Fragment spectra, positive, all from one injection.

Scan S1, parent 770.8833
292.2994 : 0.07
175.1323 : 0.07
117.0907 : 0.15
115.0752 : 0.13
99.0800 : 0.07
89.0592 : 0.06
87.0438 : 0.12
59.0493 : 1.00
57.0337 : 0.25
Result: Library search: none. Formula: undetermined. Fragments with one fitting formula: 117.0907 C6H13O2+, 115.0752 C6H11O2+, 99.0800 C6H11O+, 89.0592 C4H9O2+, 87.0438 C4H7O2+, 59.0493 C3H7O+, 57.0337 C3H5O+. Elutes at 4.2 min.

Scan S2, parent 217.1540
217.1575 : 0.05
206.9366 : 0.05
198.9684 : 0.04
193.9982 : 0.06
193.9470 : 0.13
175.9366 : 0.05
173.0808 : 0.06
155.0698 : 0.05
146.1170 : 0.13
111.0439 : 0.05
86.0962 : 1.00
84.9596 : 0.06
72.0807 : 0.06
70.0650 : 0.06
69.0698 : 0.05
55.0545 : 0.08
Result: Best ion formula, uncertain: C10H21N2O3+. This spectrum alone may not be enough to confirm it. Estimated probability 0.84. Elutes at 6.7 min.
Peak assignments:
- m/z 55.0545 C4H7+ (loss of C6H14N2O3)
- m/z 69.0698 C5H9+ (loss of C5H12N2O3)
- m/z 70.0650 C4H8N+ (loss of C6H13NO3)
- m/z 72.0807 C4H10N+ (loss of C6H11NO3)
- m/z 86.0962 C5H12N+ (loss of C5H9NO3)
- m/z 111.0439 C6H7O2+ (loss of C4H14N2O)
- m/z 146.1170 C7H16NO2+ (loss of C3H5NO)

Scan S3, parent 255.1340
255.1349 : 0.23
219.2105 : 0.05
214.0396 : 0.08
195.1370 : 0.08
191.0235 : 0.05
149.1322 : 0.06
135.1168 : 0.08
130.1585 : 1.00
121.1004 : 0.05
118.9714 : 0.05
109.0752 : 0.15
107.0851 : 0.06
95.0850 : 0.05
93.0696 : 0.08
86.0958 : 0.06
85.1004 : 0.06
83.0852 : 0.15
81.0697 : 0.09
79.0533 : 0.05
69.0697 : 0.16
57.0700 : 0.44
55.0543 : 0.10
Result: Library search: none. Formula: undetermined. Fragments with one fitting formula: 149.1322 C11H17+, 135.1168 C10H15+, 121.1004 C9H13+, 109.0752 C6H9N2+, 107.0851 C8H11+, 95.0850 C7H11+, 93.0696 C7H9+, 86.0958 C5H12N+, 85.1004 C6H13+, 83.0852 C6H11+, 81.0697 C6H9+, 69.0697 C5H9+, 57.0700 C4H9+, 55.0543 C4H7+. Elutes at 5.5 min.

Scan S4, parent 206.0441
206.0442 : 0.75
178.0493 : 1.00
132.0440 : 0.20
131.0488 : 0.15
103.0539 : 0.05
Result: [M+H]+ of C10H7NO4; a weak lead is xanthurenic acid, O=C(O)c1cc(O)c2cccc(O)c2n1 or something close to it. Class: Quinolines and derivatives. Estimated probability 0.58. Elutes at 3.1 min.
Peak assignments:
- m/z 103.0539 C8H7+ (loss of C2HNO4)
- m/z 131.0488 C9H7O+ (loss of CHNO3)
- m/z 132.0440 C8H6NO+ (loss of C2H2O3)
- m/z 178.0493 C9H8NO3+ (loss of CO)
- m/z 206.0442 precursor
Structure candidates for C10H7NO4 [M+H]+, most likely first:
- 41% xanthurenic acid, O=C(O)c1cc(O)c2cccc(O)c2n1
- 7% 5-hydroxy-1-oxo-2H-isoquinoline-3-carboxylic acid, O=C(O)c1cc2c(O)cccc2c(=O)[nH]1
- 5% (8-hydroxy-4-oxo-1H-quinolin-2-yl) formate, O=COc1cc(=O)c2cccc(O)c2[nH]1
- 4% 6-hydroxykynurenic acid, O=C(O)c1cc(=O)c2cc(O)ccc2[nH]1
- 43% none of these

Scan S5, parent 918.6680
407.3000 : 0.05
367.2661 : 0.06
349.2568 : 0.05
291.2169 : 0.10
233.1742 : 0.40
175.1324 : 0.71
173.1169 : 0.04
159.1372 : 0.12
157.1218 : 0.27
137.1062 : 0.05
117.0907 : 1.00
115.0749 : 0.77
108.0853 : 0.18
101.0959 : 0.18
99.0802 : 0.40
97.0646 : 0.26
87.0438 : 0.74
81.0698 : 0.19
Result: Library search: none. Formula: undetermined. Fragments with one fitting formula: 159.1372 C9H19O2+, 157.1218 C9H17O2+, 117.0907 C6H13O2+, 115.0749 C6H11O2+, 101.0959 C6H13O+, 99.0802 C6H11O+, 97.0646 C6H9O+, 87.0438 C4H7O2+, 81.0698 C6H9+. Elutes at 3.9 min.

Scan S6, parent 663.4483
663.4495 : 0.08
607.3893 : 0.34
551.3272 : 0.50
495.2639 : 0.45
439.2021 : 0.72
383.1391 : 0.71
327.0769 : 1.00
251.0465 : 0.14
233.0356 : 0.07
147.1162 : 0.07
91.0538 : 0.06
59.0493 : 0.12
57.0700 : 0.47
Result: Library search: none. Formula: undetermined. Fragments with one fitting formula: 147.1162 C11H15+, 91.0538 C7H7+, 59.0493 C3H7O+, 57.0700 C4H9+. Elutes at 4.7 min.

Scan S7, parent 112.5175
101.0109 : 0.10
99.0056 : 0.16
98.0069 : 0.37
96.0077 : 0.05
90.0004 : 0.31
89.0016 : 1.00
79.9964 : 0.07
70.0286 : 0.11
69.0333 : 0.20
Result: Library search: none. Formula: undetermined. Elutes at 5.7 min.

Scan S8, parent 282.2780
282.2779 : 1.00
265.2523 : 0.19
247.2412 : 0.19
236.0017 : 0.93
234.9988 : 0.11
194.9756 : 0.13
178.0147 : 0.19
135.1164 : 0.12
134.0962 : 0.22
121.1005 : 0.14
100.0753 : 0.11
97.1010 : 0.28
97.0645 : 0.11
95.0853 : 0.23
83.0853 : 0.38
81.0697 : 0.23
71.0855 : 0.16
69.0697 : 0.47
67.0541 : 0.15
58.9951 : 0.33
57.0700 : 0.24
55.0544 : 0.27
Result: The ion is C18H36NO+. Estimated probability 0.98. Elutes at 3.3 min.
Peak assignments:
- m/z 55.0544 C4H7+
- m/z 57.0700 C4H9+
- m/z 67.0541 C5H7+
- m/z 69.0697 C5H9+
- m/z 71.0855 C5H11+
- m/z 81.0697 C6H9+
- m/z 83.0853 C6H11+ (loss of C12H25NO)
- m/z 95.0853 C7H11+ (loss of C11H25NO)
- m/z 97.0645 C6H9O+ (loss of C12H27N)
- m/z 97.1010 C7H13+ (loss of C11H23NO)
- m/z 100.0753 C5H10NO+ (loss of C13H26)
- m/z 121.1005 C9H13+ (loss of C9H23NO)
- m/z 135.1164 C10H15+ (loss of C8H21NO)
- m/z 247.2412 C18H31+ (loss of H2O + NH3)
- m/z 265.2523 C18H33O+ (loss of NH3)
- m/z 282.2779 precursor

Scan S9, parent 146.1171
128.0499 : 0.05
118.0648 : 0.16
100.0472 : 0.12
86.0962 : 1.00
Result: The ion is C7H16NO2+. Class: Carboxylic acids and derivatives. A better scan would help confirm this. Estimated probability 0.98. Elutes at 6.7 min.
Peak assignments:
- m/z 86.0962 C5H12N+ (loss of C2H4O2)

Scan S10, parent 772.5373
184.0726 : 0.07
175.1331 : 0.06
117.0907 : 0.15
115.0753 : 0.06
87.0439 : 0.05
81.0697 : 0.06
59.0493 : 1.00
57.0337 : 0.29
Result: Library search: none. Formula: undetermined. Fragments with one fitting formula: 117.0907 C6H13O2+, 115.0753 C6H11O2+, 81.0697 C6H9+, 59.0493 C3H7O+, 57.0337 C3H5O+. Elutes at 4.4 min.

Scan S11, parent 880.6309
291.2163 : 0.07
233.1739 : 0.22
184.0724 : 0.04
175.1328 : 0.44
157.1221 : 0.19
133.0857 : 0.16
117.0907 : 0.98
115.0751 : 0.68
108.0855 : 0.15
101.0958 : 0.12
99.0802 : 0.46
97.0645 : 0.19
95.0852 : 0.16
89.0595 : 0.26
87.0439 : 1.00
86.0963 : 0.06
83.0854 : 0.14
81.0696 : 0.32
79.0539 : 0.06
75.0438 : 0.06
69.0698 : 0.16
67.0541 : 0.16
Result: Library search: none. Formula: undetermined. Fragments with one fitting formula: 157.1221 C9H17O2+, 133.0857 C6H13O3+, 117.0907 C6H13O2+, 115.0751 C6H11O2+, 101.0958 C6H13O+, 99.0802 C6H11O+, 97.0645 C6H9O+, 95.0852 C7H11+, 89.0595 C4H9O2+, 87.0439 C4H7O2+, 86.0963 C5H12N+, 83.0854 C6H11+, 81.0696 C6H9+, 79.0539 C6H7+, 75.0438 C3H7O2+, 69.0698 C5H9+, 67.0541 C5H7+. Elutes at 3.8 min.

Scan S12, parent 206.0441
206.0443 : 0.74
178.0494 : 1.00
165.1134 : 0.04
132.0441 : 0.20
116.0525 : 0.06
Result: Best ion formula, uncertain: C10H8NO4+. This spectrum alone may not be enough to confirm it. Estimated probability 0.83. Elutes at 3.8 min.
Peak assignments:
- m/z 132.0441 C8H6NO+ (loss of C2H2O3)
- m/z 178.0494 C9H8NO3+ (loss of CO)
- m/z 206.0443 precursor
Structure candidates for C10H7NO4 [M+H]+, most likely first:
- 37% xanthurenic acid, O=C(O)c1cc(O)c2cccc(O)c2n1
- 5% 5-hydroxy-1-oxo-2H-isoquinoline-3-carboxylic acid, O=C(O)c1cc2c(O)cccc2c(=O)[nH]1
- 4% (8-hydroxy-4-oxo-1H-quinolin-2-yl) formate, O=COc1cc(=O)c2cccc(O)c2[nH]1
- 3% 6-hydroxykynurenic acid, O=C(O)c1cc(=O)c2cc(O)ccc2[nH]1
- 51% none of these

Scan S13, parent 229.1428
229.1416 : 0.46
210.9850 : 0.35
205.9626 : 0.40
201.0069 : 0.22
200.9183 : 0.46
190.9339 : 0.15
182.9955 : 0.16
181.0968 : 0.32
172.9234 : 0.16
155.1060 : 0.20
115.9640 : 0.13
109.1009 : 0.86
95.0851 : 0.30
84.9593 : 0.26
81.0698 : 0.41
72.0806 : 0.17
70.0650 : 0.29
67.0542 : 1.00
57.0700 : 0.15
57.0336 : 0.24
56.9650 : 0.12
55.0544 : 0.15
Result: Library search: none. Formula: undetermined. Fragments with one fitting formula: 155.1060 C9H15O2+, 109.1009 C8H13+, 95.0851 C7H11+, 81.0698 C6H9+, 72.0806 C4H10N+, 70.0650 C4H8N+, 67.0542 C5H7+, 57.0700 C4H9+, 57.0336 C3H5O+, 55.0544 C4H7+. Elutes at 7.5 min.

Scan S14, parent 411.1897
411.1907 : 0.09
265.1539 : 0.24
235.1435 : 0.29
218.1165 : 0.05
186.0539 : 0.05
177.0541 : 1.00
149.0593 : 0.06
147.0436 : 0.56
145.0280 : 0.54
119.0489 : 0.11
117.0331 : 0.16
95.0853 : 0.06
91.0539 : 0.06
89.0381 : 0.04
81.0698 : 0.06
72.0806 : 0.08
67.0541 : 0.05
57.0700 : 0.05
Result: [M+H]+ of C23H26N2O5, probably COc1cc(C=CC(=O)NCCCCNC(=O)C=Cc2ccc(O)cc2)ccc1O. Class: Cinnamic acids and derivatives. Estimated probability 0.72. Elutes at 3.1 min.
Peak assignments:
- m/z 57.0700 C4H9+
- m/z 67.0541 C5H7+
- m/z 72.0806 C4H10N+
- m/z 81.0698 C6H9+
- m/z 89.0381 C7H5+
- m/z 91.0539 C7H7+ benzyl/tropylium
- m/z 95.0853 C7H11+
- m/z 117.0331 C8H5O+
- m/z 119.0489 C8H7O+ (*C=Cc1ccc(O)cc1)
- m/z 145.0280 C9H5O2+
- m/z 147.0436 C9H7O2+ coumaroyl acylium
- m/z 149.0593 C9H9O2+
- m/z 177.0541 C10H9O3+ feruloyl acylium
- m/z 186.0539 C11H8NO2+
- m/z 218.1165 C13H16NO2+ (*CCCCNC(=O)C=Cc1ccc(O)cc1)
- m/z 235.1435 C13H19N2O2+ (*NCCCCNC(=O)C=Cc1ccc(O)cc1)
- m/z 265.1539 C14H21N2O3+ (loss of C9H6O2)
- m/z 411.1907 precursor
Structure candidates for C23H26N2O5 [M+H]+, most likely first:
- 72% COc1cc(C=CC(=O)NCCCCNC(=O)C=Cc2ccc(O)cc2)ccc1O
- 4% Coumaroyl feruloylputrescine, COc1cc(C=CC(=O)N(CCCCN)C(=O)C=Cc2ccc(O)cc2)ccc1O
- 24% none of these

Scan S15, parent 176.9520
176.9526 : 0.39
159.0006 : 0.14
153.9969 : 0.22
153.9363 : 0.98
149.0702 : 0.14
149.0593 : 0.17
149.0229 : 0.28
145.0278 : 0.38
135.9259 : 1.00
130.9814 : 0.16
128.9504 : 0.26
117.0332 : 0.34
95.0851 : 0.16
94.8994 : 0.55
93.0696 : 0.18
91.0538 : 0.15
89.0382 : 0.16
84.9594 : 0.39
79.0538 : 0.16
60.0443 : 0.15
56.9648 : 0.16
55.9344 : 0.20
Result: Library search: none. Formula: undetermined. Elutes at 5.9 min.

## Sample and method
Organism: Mus musculus
MS platform: Q Exactive
Material: stomach tissue
Method: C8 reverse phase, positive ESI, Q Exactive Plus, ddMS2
Title: Mice GIMap Stomach Positive
Repository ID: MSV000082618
